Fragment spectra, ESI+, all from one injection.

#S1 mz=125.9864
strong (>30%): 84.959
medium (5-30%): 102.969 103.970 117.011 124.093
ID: Likely calcium adduct ion: CaC3H4NO2+. This scan alone may not settle the call. Confidence 0.82. Retention 12.9 min.

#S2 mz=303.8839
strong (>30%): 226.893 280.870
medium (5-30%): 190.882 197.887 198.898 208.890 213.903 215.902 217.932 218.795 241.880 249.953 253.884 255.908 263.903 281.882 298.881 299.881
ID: Likely inorganic or metal-containing ion. This scan alone may not settle the call. Confidence 0.78. Retention 13.0 min.

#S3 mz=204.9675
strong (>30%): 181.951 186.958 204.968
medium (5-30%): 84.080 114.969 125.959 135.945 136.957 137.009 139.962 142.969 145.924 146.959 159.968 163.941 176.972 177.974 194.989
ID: Likely inorganic or metal-containing ion. This scan alone may not settle the call. Confidence 0.76. Retention 13.0 min.

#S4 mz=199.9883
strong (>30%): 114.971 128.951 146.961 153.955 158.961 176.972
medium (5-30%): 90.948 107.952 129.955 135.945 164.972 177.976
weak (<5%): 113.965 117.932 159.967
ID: Likely inorganic or metal-containing ion. Confidence 0.80. Retention 13.0 min.

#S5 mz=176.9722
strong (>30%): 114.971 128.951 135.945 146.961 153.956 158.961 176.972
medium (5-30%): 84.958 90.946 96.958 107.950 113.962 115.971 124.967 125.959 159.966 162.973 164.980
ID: Likely inorganic or metal-containing ion. Confidence 0.80. Retention 13.0 min.

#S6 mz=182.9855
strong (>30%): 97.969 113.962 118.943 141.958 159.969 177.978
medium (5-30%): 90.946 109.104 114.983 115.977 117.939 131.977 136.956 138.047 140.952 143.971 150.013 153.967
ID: Likely inorganic or metal-containing ion. This scan alone may not settle the call. Confidence 0.78. Retention 13.0 min.

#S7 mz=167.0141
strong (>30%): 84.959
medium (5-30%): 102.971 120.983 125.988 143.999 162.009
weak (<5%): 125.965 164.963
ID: Likely inorganic or metal-containing ion. Confidence 0.80. Retention 12.9 min.

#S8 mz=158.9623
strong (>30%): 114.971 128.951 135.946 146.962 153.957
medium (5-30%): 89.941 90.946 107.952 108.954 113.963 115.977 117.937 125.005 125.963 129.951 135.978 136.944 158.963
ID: Likely inorganic or metal-containing ion. Confidence 0.80. Retention 13.0 min.

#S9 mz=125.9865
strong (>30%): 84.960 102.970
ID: Likely calcium adduct ion: CaC3H4NO2+. This scan alone may not settle the call. Confidence 0.75. Retention 12.9 min.

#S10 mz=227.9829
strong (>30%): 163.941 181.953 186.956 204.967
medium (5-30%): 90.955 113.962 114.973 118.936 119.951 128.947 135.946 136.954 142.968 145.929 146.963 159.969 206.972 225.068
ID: Likely inorganic or metal-containing ion. Confidence 0.80. Retention 13.0 min.

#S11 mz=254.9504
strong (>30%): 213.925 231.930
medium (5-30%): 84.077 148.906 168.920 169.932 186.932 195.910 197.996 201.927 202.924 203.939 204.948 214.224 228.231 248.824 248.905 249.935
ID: Likely inorganic or metal-containing ion. Confidence 0.80. Retention 13.0 min.

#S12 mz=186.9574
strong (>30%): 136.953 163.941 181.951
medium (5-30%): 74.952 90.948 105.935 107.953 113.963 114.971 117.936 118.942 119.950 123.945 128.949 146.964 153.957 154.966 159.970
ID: Likely inorganic or metal-containing ion. Confidence 0.80. Retention 13.0 min.

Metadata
Organism: Homo sapiens
MS platform: maXis
Study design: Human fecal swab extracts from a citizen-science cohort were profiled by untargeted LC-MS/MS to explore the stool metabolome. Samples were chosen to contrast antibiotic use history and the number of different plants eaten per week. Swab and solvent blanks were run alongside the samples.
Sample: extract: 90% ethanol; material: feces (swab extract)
Title: AMG 500 09202016
MassIVE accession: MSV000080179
